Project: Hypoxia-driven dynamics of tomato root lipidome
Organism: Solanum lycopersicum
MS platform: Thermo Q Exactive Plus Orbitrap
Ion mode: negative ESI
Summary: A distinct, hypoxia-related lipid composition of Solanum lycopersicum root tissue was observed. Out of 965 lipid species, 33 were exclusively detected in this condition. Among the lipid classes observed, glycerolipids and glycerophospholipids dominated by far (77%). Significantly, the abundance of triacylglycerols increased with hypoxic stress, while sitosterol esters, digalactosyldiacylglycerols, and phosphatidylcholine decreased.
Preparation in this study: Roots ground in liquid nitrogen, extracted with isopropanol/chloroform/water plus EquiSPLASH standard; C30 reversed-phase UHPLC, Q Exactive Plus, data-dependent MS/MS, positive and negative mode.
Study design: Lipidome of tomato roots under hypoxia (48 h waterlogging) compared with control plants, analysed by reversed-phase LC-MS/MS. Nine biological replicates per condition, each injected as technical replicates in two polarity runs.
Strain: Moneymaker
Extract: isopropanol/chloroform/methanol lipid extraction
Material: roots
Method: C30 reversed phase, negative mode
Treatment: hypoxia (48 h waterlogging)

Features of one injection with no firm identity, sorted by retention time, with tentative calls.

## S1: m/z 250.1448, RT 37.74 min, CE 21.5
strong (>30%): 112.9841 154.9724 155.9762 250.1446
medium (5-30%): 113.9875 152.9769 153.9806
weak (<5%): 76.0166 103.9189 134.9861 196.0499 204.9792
Likely inorganic or metal-containing ion. Confidence 0.80. The spectrum may be mixed.

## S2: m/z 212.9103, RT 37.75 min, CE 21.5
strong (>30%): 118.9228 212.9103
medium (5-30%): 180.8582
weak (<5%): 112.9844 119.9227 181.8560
Likely inorganic or metal-containing ion. Confidence 0.80.

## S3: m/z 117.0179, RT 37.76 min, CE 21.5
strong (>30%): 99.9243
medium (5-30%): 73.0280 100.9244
Likely inorganic or metal-containing ion. Confidence 0.80. The spectrum may be mixed.

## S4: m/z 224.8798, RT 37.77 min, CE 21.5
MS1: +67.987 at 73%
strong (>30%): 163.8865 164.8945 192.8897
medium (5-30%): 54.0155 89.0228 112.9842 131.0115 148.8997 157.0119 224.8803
Likely inorganic or metal-containing ion. Confidence 0.80.

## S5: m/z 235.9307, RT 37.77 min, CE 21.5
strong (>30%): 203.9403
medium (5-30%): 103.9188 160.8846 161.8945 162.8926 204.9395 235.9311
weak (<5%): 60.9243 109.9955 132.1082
Likely inorganic or metal-containing ion. Confidence 0.80.

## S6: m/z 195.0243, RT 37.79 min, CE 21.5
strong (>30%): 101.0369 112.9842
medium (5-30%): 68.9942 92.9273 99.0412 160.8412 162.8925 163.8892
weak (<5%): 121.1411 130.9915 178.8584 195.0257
Likely inorganic or metal-containing ion. Confidence 0.80. The spectrum may be mixed.

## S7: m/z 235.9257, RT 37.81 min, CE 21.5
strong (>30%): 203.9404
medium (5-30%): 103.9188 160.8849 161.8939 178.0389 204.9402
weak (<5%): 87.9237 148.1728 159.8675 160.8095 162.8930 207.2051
Likely inorganic or metal-containing ion. Confidence 0.80. The spectrum may be mixed.

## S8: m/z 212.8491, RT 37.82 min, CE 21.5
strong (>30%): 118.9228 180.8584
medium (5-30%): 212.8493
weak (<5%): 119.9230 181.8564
Likely inorganic or metal-containing ion. Confidence 0.80. The spectrum may be mixed.

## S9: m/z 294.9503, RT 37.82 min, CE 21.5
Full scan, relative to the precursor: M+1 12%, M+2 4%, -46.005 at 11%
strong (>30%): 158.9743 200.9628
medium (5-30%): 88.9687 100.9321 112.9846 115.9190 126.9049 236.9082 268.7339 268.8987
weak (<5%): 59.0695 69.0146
Likely inorganic or metal-containing ion. Confidence 0.80.

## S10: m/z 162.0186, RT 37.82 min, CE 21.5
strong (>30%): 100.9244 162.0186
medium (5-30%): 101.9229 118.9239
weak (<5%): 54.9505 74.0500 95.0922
Likely inorganic or metal-containing ion. Confidence 0.80. The spectrum may be mixed.

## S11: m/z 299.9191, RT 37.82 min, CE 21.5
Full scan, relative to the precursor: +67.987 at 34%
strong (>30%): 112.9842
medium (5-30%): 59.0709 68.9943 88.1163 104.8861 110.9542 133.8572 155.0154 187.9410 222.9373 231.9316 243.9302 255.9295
Likely inorganic or metal-containing ion. Confidence 0.80.

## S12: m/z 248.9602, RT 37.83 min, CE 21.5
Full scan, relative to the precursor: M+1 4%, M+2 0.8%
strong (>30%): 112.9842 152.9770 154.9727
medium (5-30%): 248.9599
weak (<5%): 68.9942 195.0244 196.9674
Likely inorganic or metal-containing ion. Confidence 0.80.

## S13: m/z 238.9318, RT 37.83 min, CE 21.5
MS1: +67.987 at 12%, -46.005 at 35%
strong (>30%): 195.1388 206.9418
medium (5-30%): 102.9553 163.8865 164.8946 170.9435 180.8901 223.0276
Likely inorganic or metal-containing ion. Confidence 0.80.

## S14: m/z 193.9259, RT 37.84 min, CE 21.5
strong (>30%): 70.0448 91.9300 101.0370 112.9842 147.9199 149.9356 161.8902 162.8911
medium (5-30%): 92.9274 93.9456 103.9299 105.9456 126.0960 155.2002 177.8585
Likely inorganic or metal-containing ion. Confidence 0.80. The spectrum may be mixed.

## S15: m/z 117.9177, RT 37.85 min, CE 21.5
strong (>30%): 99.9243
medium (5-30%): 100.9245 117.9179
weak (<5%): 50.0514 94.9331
Likely inorganic or metal-containing ion. This scan alone may not settle the call. Confidence 0.78. The spectrum may be mixed.

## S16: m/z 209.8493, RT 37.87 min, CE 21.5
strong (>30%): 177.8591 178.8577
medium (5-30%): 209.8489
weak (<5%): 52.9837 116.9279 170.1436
Likely inorganic or metal-containing ion. This scan alone may not settle the call. Confidence 0.78.

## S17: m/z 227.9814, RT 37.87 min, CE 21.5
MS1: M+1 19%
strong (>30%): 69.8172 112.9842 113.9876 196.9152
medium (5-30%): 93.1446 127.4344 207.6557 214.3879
Likely inorganic or metal-containing ion. Confidence 0.80.

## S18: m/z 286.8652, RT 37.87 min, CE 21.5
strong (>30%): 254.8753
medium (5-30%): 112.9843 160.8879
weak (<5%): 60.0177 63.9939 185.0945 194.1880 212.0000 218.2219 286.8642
Likely inorganic or metal-containing ion. This scan alone may not settle the call. Confidence 0.78.

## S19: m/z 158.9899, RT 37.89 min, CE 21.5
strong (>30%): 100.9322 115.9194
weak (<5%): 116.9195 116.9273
Likely inorganic or metal-containing ion. Confidence 0.80. The spectrum may be mixed.
